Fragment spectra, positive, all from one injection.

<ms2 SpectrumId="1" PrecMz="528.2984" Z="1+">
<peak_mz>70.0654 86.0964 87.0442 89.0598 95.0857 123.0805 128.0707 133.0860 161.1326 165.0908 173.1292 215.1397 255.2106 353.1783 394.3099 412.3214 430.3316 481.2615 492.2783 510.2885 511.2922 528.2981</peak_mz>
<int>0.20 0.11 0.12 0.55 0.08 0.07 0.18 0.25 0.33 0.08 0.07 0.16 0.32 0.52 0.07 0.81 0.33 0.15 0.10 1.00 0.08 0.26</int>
<ion>"C4H8N+" "C5H12N+" "C4H7O2+" "" "C7H11+" "C8H11O+" "C6H10NO2+" "" "C12H17+" "C10H13O2+" "" "" "C19H27+" "C19H29O4S+" "" "" "C27H44NO3+ (loss of H2O4S)" "C26H41O6S+ (loss of CH5NO)" "C27H42NO5S+ (loss of 2 H2O)" "C27H44NO6S+ (loss of H2O)" "" "C27H46NO7S+ precursor"</ion>
</ms2>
C27H46NO7S+; most likely C27H45NO7S as [M+H]+. No structure assigned. Likely class: Steroids and steroid derivatives. A better scan would help confirm this. Confidence 0.85. Observed at 205 s.

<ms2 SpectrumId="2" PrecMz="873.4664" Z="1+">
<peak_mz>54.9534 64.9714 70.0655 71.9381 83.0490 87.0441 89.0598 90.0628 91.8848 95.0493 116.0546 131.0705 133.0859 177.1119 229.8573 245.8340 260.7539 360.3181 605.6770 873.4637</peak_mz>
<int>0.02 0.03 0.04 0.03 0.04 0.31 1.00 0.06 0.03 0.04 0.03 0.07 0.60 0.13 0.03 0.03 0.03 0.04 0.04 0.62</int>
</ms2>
By mass alone: 133.0859 C6H13O3+, 131.0705 C6H11O3+, 89.0598 C4H9O2+, 87.0441 C4H7O2+. Often a marker: 133.0859 (polyethylene glycol unit), 89.0598 (polyethylene glycol unit); isomers are possible. No formula scored well. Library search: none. Observed at 202 s.

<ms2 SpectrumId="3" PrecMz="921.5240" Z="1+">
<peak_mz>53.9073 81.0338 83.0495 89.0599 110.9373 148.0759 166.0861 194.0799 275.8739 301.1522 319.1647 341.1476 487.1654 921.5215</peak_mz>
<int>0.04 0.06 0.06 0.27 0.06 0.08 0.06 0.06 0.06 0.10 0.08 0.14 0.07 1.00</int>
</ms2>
Tentative composition C40H82NaO21+. A better scan would help confirm this. Observed at 210 s.

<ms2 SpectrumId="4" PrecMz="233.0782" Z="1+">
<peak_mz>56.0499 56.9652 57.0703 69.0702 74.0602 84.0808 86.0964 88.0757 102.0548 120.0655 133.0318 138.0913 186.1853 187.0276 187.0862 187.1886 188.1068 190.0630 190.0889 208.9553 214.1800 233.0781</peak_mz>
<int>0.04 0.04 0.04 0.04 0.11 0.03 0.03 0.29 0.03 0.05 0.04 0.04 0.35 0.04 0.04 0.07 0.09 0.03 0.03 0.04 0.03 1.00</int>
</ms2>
Tentative composition C11H14NaO4+. A better scan would help confirm this. Observed at 203 s.

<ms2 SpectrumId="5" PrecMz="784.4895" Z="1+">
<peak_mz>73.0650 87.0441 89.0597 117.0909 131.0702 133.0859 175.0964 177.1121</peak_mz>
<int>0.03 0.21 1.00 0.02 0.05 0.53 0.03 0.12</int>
<ion>"" "C4H7O2+" "C4H9O2+ (*CCOCCO)" "" "C6H11O3+" "C6H13O3+ (*CCOCCOCCO)" "" "C8H17O4+ (*CCOCCOCCOCCO)"</ion>
</ms2>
[M+NH4]+ of C34H70O18, probably HO-PEG17-OH, OCCOCCOCCOCCOCCOCCOCCOCCOCCOCCOCCOCCOCCOCCOCCOCCOCCO. Likely class: Organooxygen compounds. Confidence 0.87. Observed at 199 s.
Chance of each structure for C34H70O18 [M+NH4]+: HO-PEG17-OH, OCCOCCOCCOCCOCCOCCOCCOCCOCCOCCOCCOCCOCCOCCOCCOCCOCCO, p=0.87; something else, p=0.13

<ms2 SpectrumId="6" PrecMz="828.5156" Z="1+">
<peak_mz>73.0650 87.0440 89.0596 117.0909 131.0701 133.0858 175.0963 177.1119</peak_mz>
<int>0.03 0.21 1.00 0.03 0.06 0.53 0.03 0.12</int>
<ion>"" "C4H7O2+" "C4H9O2+ (*CCOCCO)" "" "C6H11O3+" "C6H13O3+ (*CCOCCOCCO)" "" "C8H17O4+ (*CCOCCOCCOCCO)"</ion>
</ms2>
[M+NH4]+ of C36H74O19, probably OCCOCCOCCOCCOCCOCCOCCOCCOCCOCCOCCOCCOCCOCCOCCOCCOCCOCCO. Likely class: Organooxygen compounds. Confidence 0.70. Observed at 204 s.
Chance of each structure for C36H74O19 [M+NH4]+: OCCOCCOCCOCCOCCOCCOCCOCCOCCOCCOCCOCCOCCOCCOCCOCCOCCOCCO, p=0.70; something else, p=0.30

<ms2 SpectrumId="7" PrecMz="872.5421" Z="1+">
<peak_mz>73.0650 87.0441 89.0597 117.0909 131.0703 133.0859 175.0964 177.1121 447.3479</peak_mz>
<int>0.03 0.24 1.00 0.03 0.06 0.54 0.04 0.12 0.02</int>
<ion>"" "C4H7O2+" "C4H9O2+ (*CCOCCO)" "" "C6H11O3+" "C6H13O3+ (*CCOCCOCCO)" "" "C8H17O4+ (*CCOCCOCCOCCO)" ""</ion>
</ms2>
[M+NH4]+ of C38H78O20, probably OCCOCCOCCOCCOCCOCCOCCOCCOCCOCCOCCOCCOCCOCCOCCOCCOCCOCCOCCO. Likely class: Organooxygen compounds. Confidence 0.73. Observed at 207 s.
Chance of each structure for C38H78O20 [M+NH4]+: OCCOCCOCCOCCOCCOCCOCCOCCOCCOCCOCCOCCOCCOCCOCCOCCOCCOCCOCCO, p=0.73; something else, p=0.27

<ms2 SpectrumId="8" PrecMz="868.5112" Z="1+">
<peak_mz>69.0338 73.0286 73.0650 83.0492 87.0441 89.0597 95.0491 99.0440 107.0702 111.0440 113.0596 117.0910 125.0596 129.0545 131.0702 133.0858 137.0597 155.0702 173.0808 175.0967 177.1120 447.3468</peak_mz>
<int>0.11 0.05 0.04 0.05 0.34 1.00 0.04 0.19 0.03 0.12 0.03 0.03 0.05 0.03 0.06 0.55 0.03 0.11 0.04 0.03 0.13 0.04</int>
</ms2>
By mass alone: 155.0702 C8H11O3+, 133.0858 C6H13O3+, 131.0702 C6H11O3+, 125.0596 C7H9O2+, 111.0440 C6H7O2+, 99.0440 C5H7O2+, 89.0597 C4H9O2+, 87.0441 C4H7O2+, 83.0492 C5H7O+, 69.0338 C4H5O+. Often a marker: 133.0858 (polyethylene glycol unit), 89.0597 (polyethylene glycol unit); isomers are possible. No formula scored well. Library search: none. Observed at 202 s.

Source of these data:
Organism or sample type: Homo sapiens
MS platform: Q Exactive
Study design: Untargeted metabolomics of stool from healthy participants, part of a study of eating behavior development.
Extract: ethanol-water (9:1)
Clinical group: healthy
Method: C18 RP-UHPLC, Q Exactive, positive mode
Material: stool
Data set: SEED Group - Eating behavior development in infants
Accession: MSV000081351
